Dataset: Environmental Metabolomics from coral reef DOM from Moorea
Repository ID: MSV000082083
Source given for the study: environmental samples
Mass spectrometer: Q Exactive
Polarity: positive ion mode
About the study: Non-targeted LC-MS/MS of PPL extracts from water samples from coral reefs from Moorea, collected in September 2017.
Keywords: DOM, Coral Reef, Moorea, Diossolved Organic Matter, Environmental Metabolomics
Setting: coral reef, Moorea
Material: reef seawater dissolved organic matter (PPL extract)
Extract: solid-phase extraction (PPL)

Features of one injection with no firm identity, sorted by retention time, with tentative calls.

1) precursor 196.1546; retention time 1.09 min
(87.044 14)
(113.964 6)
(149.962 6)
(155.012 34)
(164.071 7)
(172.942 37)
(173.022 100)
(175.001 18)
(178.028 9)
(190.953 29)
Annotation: Ion formula probably C8H22NO4+. A better scan would help confirm this. Much of the strong signal is not assigned to this ion.

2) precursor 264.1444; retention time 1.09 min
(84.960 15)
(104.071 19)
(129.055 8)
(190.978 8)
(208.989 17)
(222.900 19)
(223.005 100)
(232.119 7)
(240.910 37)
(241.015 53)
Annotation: Ion formula C11H22NO6+; adduct and structure open. A better scan would help confirm this. Much of the strong signal is not assigned to this ion.

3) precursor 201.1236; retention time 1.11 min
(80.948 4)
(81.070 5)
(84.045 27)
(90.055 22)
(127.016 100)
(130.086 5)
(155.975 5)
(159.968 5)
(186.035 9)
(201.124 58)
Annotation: Ion formula probably C9H17N2O3+.

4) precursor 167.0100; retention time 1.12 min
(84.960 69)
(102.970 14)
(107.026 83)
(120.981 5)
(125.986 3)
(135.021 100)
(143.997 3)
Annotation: Probably not a sample metabolite as such: calcium adduct ion, CaC2H9NO5+.

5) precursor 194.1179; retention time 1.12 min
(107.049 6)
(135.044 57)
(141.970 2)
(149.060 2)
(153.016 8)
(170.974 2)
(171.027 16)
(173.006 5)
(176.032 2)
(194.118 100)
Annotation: Ion formula C11H16NO2+; adduct and structure open. A better scan would help confirm this.
Annotated peaks: 194.118: precursor; 135.044: C8H7O2+ loss of C3H9N; 107.049: C7H7O+ loss of C4H9NO

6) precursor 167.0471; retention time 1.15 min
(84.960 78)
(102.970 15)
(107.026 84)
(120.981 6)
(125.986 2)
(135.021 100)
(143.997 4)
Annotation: Losses from the precursor: CH4O to 135.021, C2H4O2 to 107.026. No formula scored well. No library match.

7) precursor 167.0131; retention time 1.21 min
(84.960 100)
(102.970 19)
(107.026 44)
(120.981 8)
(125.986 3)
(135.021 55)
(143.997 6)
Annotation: Likely inorganic or metal-containing ion. A better scan would help confirm this.

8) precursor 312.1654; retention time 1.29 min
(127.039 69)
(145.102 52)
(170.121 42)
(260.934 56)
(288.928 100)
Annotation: Ion formula probably C12H26NO8+. This ion alone may not settle the call.

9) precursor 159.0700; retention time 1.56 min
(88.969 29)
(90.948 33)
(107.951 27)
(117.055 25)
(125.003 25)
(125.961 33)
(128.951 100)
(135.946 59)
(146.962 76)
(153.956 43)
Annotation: Likely inorganic or metal-containing ion. A better scan would help confirm this.

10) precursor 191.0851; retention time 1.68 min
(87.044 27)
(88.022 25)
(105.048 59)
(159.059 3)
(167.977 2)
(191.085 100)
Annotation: C7H15N2O2S+; most likely C7H14N2O2S as [M+H]+. No structure assigned. Likely class: Carboxylic acids and derivatives.
Annotated peaks: 191.085: precursor; 159.059: C6H11N2OS+ loss of CH4O; 105.048: C3H9N2S+ loss of C4H6O2; 88.022: C3H6NS+; 87.044: C4H7O2+

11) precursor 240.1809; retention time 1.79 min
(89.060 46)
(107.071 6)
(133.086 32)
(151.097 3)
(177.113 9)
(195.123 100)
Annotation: [M+NH4]+ of C10H22O5, probably 3,6,9,12-Tetraoxatetradecan-1-ol, CCOCCOCCOCCOCCO. Likely class: Organooxygen compounds.
Candidates for C10H22O5 [M+NH4]+, with the chance of each: 3,6,9,12-Tetraoxatetradecan-1-ol, CCOCCOCCOCCOCCO 0.73; none of these 0.27
Annotated peaks: 195.123: C8H19O5+ loss of C2H7N; 177.113: C8H17O4+ loss of C2H9NO; 107.071: C4H11O3+ (*OCCOCCO); 89.060: C4H9O2+

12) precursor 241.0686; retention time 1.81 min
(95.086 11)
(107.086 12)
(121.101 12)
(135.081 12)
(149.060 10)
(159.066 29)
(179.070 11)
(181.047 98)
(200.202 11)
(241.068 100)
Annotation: Tentatively triacetin, CC(=O)OCC(COC(C)=O)OC(C)=O (C9H14O6, [M+Na]+).
Candidates for C9H14O6 [M+Na]+, with the chance of each: triacetin, CC(=O)OCC(COC(C)=O)OC(C)=O 0.56; 3-acetyloxy-2-(acetyloxymethyl)-2-methylpropanoic acid, CC(=O)OCC(C)(COC(C)=O)C(=O)O 0.05; none of these 0.39
Annotated peaks: 241.068: precursor; 181.047: C7H10NaO4+ loss of C2H4O2; 159.066: C7H11O4+ loss of C2H3NaO2; 149.060: C9H9O2+ loss of H5NaO4; 95.086: C7H11+

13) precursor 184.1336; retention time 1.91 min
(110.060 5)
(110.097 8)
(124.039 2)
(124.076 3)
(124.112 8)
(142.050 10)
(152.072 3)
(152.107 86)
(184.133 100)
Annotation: C10H18NO2+; most likely C10H17NO2 as [M+H]+. No structure assigned.
Annotated peaks: 184.133: precursor; 152.107: C9H14NO+ loss of CH4O; 124.112: C8H14N+ loss of C2H4O2; 110.097: C7H12N+ loss of C3H6O2; 110.060: C6H8NO+ loss of C4H10O

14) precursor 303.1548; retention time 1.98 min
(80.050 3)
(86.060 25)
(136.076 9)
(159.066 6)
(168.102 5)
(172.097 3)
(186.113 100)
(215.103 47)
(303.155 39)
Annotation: Ion formula probably C13H23N2O6+. This ion alone may not settle the call.
Annotated peaks: 303.155: precursor; 215.103: C9H15N2O4+ loss of C4H8O2; 186.113: C9H16NO3+; 168.102: C9H14NO2+; 159.066: C7H11O4+; 136.076: C8H10NO+; 86.060: C4H8NO+

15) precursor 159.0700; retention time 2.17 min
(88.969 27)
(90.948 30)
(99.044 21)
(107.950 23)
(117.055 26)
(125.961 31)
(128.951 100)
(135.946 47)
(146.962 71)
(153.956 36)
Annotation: Likely inorganic or metal-containing ion. A better scan would help confirm this.
